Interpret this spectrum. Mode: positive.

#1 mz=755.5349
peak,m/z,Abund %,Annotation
1,184.073,100,C5H15NO4P+
2,614.518,71,
3,517.685,24,
4,751.339,24,
5,335.760,22,
6,354.710,22,
7,106.989,20,C2H4O3P+
8,199.117,20,
Result: Tentative composition C41H76N2O8P+.

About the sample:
Source: Homo sapiens
Mass spectrometer: Thermo Q Exactive Orbitrap
Genotype: empty vector control
Material: prostate cancer cells
Strain: CWR22res
Extract: butanol-methanol 1:1
Sample: chromatography: Reversed phase; Acquity CSH C18 (100 x 2.1mm, 1.7um); condition: CWR22res_EV
Study: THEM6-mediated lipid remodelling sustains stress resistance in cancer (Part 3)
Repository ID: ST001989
